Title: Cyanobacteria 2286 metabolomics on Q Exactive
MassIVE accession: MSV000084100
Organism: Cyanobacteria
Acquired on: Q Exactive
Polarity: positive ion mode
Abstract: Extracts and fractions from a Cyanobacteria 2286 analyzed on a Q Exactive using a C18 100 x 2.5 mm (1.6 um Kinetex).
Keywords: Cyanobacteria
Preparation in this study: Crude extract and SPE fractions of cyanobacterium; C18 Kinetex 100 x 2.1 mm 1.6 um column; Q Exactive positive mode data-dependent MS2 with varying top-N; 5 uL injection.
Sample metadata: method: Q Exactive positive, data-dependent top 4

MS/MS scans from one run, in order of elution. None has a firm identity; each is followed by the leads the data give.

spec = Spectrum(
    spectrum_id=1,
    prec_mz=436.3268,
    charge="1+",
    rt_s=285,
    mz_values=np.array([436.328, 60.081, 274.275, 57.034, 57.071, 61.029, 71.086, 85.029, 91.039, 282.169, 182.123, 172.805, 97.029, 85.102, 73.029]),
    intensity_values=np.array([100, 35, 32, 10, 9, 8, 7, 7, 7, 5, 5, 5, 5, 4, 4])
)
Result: Tentative composition C22H46NO7+. Estimated probability 0.83.

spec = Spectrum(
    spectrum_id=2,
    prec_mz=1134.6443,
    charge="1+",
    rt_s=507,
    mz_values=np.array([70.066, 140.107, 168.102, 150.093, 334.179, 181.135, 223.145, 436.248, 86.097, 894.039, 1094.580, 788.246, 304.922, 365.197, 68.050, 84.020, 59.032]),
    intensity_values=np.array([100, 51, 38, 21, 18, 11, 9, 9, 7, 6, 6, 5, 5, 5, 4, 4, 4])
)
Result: Low-mass fragments fit 150.093 C9H12NO+, 86.097 C5H12N+, 70.066 C4H8N+. Often a marker: 70.066 (proline immonium); isomers are possible.

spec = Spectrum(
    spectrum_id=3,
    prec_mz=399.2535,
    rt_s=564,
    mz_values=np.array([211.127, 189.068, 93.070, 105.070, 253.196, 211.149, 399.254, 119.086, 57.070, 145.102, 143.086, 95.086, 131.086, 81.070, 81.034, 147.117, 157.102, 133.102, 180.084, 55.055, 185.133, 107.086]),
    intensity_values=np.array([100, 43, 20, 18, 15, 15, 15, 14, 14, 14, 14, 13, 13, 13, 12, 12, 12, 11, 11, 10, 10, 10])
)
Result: Tentative composition C25H35O4+. Estimated probability 0.63.

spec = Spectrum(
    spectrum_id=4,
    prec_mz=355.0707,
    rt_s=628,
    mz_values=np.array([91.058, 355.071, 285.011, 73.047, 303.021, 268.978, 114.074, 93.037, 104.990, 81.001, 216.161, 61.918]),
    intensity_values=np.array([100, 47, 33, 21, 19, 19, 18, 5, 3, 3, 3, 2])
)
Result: Reads as siloxane background ion. Estimated probability 0.95.
